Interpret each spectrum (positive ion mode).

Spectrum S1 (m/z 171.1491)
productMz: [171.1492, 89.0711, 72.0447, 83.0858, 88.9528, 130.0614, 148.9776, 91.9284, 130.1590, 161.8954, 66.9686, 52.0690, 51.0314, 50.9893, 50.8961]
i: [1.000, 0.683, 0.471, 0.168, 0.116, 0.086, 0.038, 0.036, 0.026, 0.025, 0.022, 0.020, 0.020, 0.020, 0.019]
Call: Tentatively 3-Cyclohexyl-1,1-dimethylurea, CN(C)C(=O)NC1CCCCC1 (C9H18N2O, [M+H]+). A better scan would help confirm this. (p = 0.69). Observed at 8.1 min.
Ranked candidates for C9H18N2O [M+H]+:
3-Cyclohexyl-1,1-dimethylurea, CN(C)C(=O)NC1CCCCC1: 69%
none of these: 31%

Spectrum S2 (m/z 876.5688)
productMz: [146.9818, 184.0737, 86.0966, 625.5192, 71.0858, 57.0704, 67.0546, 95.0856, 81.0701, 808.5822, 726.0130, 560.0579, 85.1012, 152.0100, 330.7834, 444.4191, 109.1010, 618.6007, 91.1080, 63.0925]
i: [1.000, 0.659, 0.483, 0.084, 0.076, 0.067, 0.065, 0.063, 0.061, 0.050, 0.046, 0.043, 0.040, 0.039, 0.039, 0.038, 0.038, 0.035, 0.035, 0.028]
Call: Low-mass fragments fit 95.0856 C7H11+, 86.0966 C5H12N+, 71.0858 C5H11+, 67.0546 C5H7+, 57.0704 C4H9+. No formula scored well. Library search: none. Observed at 8.1 min.

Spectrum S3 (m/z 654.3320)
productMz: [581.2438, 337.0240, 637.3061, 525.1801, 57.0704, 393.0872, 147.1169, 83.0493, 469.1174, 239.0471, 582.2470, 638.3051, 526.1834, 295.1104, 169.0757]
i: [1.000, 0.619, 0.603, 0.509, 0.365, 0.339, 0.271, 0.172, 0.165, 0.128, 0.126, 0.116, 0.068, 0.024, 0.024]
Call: Losses from the precursor: NH3 to 637.3061. Tentatively CC(C)(C)c1ccc(OP2(=O)OCC3(CO2)COP(=O)(Oc2ccc(C(C)(C)C)cc2C(C)(C)C)OC3)c(C(C)(C)C)c1 (C33H50O8P2, [M+NH4]+). Class: Organic phosphoric acids and derivatives. (p = 0.64). Observed at 8.1 min.
Ranked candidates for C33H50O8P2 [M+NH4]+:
CC(C)(C)c1ccc(OP2(=O)OCC3(CO2)COP(=O)(Oc2ccc(C(C)(C)C)cc2C(C)(C)C)OC3)c(C(C)(C)C)c1: 64%
none of these: 36%

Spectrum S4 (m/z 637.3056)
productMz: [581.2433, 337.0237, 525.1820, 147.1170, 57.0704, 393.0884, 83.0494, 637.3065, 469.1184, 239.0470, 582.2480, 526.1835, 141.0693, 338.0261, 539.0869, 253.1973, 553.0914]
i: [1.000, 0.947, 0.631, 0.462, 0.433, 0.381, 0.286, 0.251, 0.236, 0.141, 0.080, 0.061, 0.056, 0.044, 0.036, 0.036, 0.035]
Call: Losses from the precursor: C4H8 to 581.2433. Tentatively CC(C)(C)c1ccc(OP2(=O)OCC3(CO2)COP(=O)(Oc2ccc(C(C)(C)C)cc2C(C)(C)C)OC3)c(C(C)(C)C)c1 (C33H50O8P2, [M+H]+). Class: Organic phosphoric acids and derivatives. (p = 0.65). Observed at 8.1 min.
Ranked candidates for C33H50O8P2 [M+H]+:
CC(C)(C)c1ccc(OP2(=O)OCC3(CO2)COP(=O)(Oc2ccc(C(C)(C)C)cc2C(C)(C)C)OC3)c(C(C)(C)C)c1: 65%
none of these: 35%

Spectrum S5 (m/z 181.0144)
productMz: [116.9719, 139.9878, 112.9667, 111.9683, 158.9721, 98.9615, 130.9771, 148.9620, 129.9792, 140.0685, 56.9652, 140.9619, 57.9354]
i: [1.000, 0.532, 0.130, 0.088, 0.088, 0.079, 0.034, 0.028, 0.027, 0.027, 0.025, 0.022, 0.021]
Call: Likely inorganic or metal-containing ion. (p = 0.80). Observed at 8.1 min.

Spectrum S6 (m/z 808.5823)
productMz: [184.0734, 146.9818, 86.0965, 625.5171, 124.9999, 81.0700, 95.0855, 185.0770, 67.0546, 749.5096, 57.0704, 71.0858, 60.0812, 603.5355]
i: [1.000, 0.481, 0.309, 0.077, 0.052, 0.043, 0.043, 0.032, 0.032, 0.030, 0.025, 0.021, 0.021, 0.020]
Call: Tentative composition C44H84NNaO8P+. (p = 0.52). Observed at 8.1 min.

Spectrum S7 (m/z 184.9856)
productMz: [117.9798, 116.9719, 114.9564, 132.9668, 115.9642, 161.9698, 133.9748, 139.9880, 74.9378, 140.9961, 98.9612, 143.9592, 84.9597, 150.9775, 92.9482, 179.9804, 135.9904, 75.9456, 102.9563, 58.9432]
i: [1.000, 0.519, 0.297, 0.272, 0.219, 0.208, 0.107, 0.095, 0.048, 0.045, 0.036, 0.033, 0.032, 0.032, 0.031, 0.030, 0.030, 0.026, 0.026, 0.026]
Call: Likely inorganic or metal-containing ion. (p = 0.80). Observed at 8.1 min.

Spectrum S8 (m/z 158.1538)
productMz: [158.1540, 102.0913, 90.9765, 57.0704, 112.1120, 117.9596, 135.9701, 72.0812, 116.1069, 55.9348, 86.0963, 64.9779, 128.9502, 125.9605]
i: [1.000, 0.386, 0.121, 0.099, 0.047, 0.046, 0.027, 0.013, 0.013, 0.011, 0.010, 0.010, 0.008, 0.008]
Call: Losses from the precursor: C2H6O to 112.1120, C4H8 to 102.0913. Ion C9H20NO+, likely [M+H]+ of C9H19NO; structure open. (p = 0.89). Observed at 8.1 min.

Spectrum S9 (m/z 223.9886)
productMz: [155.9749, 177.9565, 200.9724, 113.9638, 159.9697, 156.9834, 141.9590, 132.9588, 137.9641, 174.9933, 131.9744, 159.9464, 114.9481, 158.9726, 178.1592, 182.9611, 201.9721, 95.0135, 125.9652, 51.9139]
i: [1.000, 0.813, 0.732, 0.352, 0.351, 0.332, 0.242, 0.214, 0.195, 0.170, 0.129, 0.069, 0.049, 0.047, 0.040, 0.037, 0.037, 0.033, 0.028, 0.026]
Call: Likely inorganic or metal-containing ion. (p = 0.80). Observed at 8.2 min.

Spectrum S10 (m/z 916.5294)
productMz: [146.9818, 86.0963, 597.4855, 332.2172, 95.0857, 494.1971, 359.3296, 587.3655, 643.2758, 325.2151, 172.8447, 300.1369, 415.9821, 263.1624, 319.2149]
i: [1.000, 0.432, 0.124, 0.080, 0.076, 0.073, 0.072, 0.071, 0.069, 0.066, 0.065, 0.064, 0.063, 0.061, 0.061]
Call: Low-mass fragments fit 95.0857 C7H11+, 86.0963 C5H12N+. No formula scored well. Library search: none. Observed at 8.2 min.

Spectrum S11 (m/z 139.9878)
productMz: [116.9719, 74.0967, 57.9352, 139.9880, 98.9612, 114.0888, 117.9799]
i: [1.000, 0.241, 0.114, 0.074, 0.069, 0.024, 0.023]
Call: Likely inorganic or metal-containing ion. (p = 0.80). Observed at 8.3 min.

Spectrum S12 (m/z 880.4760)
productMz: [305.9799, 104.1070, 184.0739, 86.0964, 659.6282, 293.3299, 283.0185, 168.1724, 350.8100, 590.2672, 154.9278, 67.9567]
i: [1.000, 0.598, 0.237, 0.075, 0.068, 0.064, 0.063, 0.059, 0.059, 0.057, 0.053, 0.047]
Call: Low-mass fragments fit 104.1070 C5H14NO+, 86.0964 C5H12N+. No formula scored well. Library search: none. Observed at 8.4 min.

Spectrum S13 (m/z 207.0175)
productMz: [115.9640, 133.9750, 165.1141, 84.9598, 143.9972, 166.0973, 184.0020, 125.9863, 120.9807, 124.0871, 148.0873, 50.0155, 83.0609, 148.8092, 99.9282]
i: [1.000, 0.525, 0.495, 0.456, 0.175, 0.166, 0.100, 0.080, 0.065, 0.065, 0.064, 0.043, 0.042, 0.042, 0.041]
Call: Likely inorganic or metal-containing ion. A better scan would help confirm this. (p = 0.78). Observed at 8.4 min.

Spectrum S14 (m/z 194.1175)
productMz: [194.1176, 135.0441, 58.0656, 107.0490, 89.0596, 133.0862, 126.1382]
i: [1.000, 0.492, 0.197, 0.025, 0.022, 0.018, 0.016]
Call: Losses from the precursor: C3H9N to 135.0441. Tentatively (4-carboxyphenyl)methyl-trimethylazanium, C[N+](C)(C)Cc1ccc(C(=O)O)cc1 (C11H16NO2, [M]+). (p = 0.58). Observed at 8.4 min.
Ranked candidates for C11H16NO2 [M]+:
(4-carboxyphenyl)methyl-trimethylazanium, C[N+](C)(C)Cc1ccc(C(=O)O)cc1: 58%
(3-carboxyphenyl)methyl-trimethylazanium, C[N+](C)(C)Cc1cccc(C(=O)O)c1: 6%
none of these: 36%

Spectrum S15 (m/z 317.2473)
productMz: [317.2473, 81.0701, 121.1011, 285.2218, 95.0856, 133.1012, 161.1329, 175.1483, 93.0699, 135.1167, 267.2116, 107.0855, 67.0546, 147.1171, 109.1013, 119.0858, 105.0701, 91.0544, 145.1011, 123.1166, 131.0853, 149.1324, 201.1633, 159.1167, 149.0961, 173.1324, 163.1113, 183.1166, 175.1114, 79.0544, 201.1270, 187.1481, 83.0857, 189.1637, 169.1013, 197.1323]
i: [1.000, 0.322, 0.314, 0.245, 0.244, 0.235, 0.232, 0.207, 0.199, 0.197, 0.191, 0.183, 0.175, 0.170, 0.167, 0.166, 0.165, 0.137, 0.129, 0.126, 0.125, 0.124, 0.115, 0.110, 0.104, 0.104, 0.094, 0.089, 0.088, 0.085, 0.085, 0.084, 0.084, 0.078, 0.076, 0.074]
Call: Losses from the precursor: CH4O to 285.2218. A weak lead: FA 20:5 methyl ester, C21H32O2, [M+H]+. (p = 0.58). Observed at 8.4 min.

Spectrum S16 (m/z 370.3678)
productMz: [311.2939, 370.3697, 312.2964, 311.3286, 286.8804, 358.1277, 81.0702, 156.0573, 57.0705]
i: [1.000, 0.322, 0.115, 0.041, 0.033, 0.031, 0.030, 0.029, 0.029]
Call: Losses from the precursor: C3H9N to 311.2939. Likely Choline stearate, CCCCCCCCCCCCCCCCCC(=O)OCC[N+](C)(C)C or a close isomer (C23H48NO2, [M]+). Class: Organonitrogen compounds. (p = 0.79). Observed at 8.4 min.
Ranked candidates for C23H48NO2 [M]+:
Choline stearate, CCCCCCCCCCCCCCCCCC(=O)OCC[N+](C)(C)C: 79%
none of these: 21%
